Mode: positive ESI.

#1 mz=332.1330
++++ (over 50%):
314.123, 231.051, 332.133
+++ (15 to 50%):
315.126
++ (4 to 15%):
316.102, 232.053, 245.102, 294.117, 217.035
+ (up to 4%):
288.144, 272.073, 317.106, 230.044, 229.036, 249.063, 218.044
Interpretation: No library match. Formula candidates: C14H22NO8+ (89% of fragment height). The first would be C14H21NO8 as [M+H]+. Under C14H22NO8+: assigned ions: 316.102 C13H18NO8+, 314.123 C14H20NO7+, 294.117 C11H20NO8+, 245.102 C11H17O6+. Neutral losses: H2O to 314.123. tR 265 s.

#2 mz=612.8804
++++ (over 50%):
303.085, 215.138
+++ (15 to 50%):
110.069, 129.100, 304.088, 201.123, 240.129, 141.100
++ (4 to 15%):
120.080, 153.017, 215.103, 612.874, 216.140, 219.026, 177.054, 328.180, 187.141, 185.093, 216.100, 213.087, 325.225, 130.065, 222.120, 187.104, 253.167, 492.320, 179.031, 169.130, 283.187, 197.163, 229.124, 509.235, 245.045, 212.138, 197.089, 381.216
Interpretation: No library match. No confident formula. Small ions: 130.065 C9H8N+. tR 267 s.

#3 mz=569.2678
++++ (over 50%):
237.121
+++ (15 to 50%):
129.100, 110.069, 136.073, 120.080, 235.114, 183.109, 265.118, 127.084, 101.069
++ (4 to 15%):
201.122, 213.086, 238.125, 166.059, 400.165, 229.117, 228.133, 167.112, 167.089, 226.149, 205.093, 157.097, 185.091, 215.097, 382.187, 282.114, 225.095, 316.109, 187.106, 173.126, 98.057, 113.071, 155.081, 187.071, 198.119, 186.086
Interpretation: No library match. No confident formula. Small ions: 113.071 C5H9N2O+. tR 271 s.

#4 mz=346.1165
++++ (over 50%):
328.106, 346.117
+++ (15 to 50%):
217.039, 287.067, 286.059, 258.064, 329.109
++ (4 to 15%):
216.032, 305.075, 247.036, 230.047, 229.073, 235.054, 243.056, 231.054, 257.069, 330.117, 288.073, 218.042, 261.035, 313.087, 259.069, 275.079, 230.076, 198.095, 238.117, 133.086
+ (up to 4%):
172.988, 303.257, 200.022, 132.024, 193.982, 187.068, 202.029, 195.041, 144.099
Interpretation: [M+H]+ of C17H16FN3O4; best candidate, uncertain: 3-oxociprofloxacin, O=C1CN(c2cc3c(cc2F)c(=O)c(C(=O)O)cn3C2CC2)CCN1. Likely class: Quinolines and derivatives. Estimated probability 0.69. tR 272 s.
Fragment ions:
  235.054: C16H8FO+ loss of CH9N3O3
  243.056: C13H8FN2O2+ loss of C4H9NO2
  286.059: C14H9FN3O3+ loss of C3H8O
  287.067: C16H12FO4+ loss of CH5N3
  328.106: C17H15FN3O3+ loss of H2O
  346.117: precursor
Candidates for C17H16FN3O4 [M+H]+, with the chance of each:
  3-oxociprofloxacin, O=C1CN(c2cc3c(cc2F)c(=O)c(C(=O)O)cn3C2CC2)CCN1, p=0.69
  other, p=0.31

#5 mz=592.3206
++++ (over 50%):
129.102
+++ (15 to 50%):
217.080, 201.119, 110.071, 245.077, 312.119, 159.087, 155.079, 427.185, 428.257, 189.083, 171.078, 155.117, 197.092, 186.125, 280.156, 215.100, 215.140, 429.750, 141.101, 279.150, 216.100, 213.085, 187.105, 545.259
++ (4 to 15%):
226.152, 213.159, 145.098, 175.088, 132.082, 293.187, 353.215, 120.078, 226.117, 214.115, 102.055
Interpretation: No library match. No confident formula. Small ions: 102.055 C4H8NO2+. tR 276 s.

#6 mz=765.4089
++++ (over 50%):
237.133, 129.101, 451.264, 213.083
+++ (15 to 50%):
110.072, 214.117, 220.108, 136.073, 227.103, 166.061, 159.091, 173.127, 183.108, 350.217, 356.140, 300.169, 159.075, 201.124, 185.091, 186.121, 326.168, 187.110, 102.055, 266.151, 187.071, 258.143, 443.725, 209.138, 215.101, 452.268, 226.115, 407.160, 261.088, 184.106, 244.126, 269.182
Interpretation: Tentative composition C35H57N8O11+. Another ion of the same compound would help confirm this. Estimated probability 0.56. tR 283 s.
Fragment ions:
  102.055: C4H8NO2+
  159.075: C6H11N2O3+
  159.091: C10H11N2+
  173.127: C8H17N2O2+
  184.106: C8H14N3O2+
  185.091: C8H13N2O3+
  187.110: C13H15O+
  201.124: C9H17N2O3+
  214.117: C9H16N3O3+
  220.108: C11H14N3O2+
  300.169: C17H22N3O2+

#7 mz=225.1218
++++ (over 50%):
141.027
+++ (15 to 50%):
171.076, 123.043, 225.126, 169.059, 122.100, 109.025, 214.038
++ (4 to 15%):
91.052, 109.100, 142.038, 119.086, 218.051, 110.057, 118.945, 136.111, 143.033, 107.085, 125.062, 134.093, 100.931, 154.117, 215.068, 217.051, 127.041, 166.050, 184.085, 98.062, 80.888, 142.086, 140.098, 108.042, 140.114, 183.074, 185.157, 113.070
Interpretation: Ion C11H17N2O3+, likely [M+H]+ of C11H16N2O3; structure open. This scan alone may not settle the call. Estimated probability 0.75. tR 284 s.
Fragment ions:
  91.052: C7H7+ loss of C4H10N2O3
  107.085: C8H11+ loss of C3H6N2O3
  109.100: C8H13+ loss of C3H4N2O3
  113.070: C5H9N2O+ loss of C6H8O2
  119.086: C9H11+ loss of C2H6N2O3
  123.043: C7H7O2+ loss of C4H10N2O
  136.111: C9H14N+ loss of C2H3NO3
  141.027: C5H5N2O3+ loss of C6H12
  142.086: C7H12NO2+ loss of C4H5NO
  166.050: C8H8NO3+ loss of C3H9N
  169.059: C7H9N2O3+ loss of C4H8
  171.076: C7H11N2O3+ loss of C4H6
  183.074: C8H11N2O3+ loss of C3H6
Candidates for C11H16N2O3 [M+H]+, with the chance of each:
  Butalbital, C=CCC1(CC(C)C)C(=O)NC(=O)NC1=O, p=0.07
  Enallylpropymal, C=CCC1(C(C)C)C(=O)NC(=O)N(C)C1=O, p=0.04
  Talbutal, C=CCC1(C(C)CC)C(=O)NC(=O)NC1=O, p=0.03
  other, p=0.86

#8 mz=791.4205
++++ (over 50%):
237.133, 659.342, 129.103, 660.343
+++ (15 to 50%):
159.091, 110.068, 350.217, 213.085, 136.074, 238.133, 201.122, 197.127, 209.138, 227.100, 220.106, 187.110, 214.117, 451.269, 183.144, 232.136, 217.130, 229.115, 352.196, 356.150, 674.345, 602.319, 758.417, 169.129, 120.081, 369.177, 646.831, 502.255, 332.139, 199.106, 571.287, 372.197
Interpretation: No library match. No confident formula. tR 291 s.

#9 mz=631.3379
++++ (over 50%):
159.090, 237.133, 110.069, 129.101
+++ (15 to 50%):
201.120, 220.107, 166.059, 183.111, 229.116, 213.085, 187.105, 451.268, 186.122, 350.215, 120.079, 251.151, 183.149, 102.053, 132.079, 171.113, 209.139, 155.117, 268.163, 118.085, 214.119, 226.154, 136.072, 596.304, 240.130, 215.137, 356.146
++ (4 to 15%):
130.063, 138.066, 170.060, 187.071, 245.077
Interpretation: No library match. No confident formula. Small ions: 118.085 C5H12NO2+, 102.053 C4H8NO2+. tR 296 s.

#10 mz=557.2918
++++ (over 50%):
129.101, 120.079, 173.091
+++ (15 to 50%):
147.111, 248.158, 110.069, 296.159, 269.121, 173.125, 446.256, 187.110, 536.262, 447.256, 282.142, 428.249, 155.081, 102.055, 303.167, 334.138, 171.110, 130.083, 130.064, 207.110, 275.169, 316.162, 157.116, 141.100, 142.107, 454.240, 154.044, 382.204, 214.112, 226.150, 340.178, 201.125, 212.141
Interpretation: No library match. Formula candidates: C24H41N6O9+ (95% of fragment height). Neutral losses: C5H7NO3 to 428.249. Small ions: 147.111 C6H15N2O2+, 102.055 C4H8NO2+. tR 297 s.

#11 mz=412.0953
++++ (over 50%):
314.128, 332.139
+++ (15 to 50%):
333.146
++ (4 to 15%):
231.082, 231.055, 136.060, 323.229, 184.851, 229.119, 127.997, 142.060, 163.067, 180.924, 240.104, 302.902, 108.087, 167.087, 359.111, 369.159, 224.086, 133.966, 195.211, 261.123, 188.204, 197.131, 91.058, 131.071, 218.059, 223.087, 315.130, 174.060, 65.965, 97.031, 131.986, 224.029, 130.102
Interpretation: [M+H]+ of C17H18FN3O6S; best candidate, uncertain: sulfociprofloxacin, O=C(O)c1cn(C2CC2)c2cc(N3CCN(S(=O)(=O)O)CC3)c(F)cc2c1=O. Estimated probability 0.58. tR 298 s.
Fragment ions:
  91.058: C4H11S+
  130.102: C7H13FN+
  131.071: C6H11O3+
  136.060: C4H10NO4+
  142.060: C5H8N3O2+
  163.067: C9H8FN2+
  314.128: C17H17FN3O2+ loss of H2O4S
  332.139: C17H19FN3O3+ loss of SO3
Candidates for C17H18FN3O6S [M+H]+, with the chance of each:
  sulfociprofloxacin, O=C(O)c1cn(C2CC2)c2cc(N3CCN(S(=O)(=O)O)CC3)c(F)cc2c1=O, p=0.58
  other, p=0.42

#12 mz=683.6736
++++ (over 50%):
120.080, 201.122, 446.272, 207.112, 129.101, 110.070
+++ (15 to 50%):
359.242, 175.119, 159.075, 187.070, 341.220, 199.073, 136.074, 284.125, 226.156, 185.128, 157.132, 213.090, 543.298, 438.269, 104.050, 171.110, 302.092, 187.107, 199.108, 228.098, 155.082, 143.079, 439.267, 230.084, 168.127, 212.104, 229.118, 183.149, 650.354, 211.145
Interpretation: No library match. No confident formula. Small ions: 104.050 C7H6N+. tR 301 s.

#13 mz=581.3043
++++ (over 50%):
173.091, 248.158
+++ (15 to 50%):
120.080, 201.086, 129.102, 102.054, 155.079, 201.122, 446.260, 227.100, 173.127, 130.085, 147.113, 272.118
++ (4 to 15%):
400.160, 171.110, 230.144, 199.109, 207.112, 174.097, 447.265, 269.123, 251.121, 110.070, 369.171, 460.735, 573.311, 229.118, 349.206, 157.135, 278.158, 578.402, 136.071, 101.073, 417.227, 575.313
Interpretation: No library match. No confident formula. Small ions: 102.054 C4H8NO2+. tR 303 s.

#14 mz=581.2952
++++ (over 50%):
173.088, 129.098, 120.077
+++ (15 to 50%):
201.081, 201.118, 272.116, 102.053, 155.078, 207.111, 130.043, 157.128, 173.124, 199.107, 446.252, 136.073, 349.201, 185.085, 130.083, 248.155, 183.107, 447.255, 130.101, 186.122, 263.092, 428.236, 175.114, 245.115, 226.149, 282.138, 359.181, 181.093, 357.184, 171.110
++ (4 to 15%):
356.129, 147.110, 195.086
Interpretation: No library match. No confident formula. Small ions: 147.110 C6H15N2O2+, 102.053 C4H8NO2+. tR 304 s.

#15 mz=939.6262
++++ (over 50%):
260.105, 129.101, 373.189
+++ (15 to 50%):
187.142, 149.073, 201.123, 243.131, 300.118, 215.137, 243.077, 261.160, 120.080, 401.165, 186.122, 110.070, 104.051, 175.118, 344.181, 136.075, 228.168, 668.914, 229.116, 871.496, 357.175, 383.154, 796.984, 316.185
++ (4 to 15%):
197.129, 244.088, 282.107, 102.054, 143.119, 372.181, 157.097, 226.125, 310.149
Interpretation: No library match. No confident formula. Small ions: 102.054 C4H8NO2+. tR 320 s.

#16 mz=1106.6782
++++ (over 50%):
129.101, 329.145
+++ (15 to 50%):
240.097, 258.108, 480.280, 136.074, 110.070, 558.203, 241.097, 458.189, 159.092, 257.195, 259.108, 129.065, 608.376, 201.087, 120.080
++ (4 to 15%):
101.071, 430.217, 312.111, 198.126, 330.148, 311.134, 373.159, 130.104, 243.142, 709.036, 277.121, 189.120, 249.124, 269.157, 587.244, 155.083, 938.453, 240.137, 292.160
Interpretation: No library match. No confident formula. Small ions: 101.071 C4H9N2O+. tR 320 s.

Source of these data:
Sample origin: Homo sapiens
Mass spectrometer: maXis
Material: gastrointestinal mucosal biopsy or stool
Method: aqueous extract, maXis
Dataset: Human dataset
Keywords: Human, Gastrointestinal tract
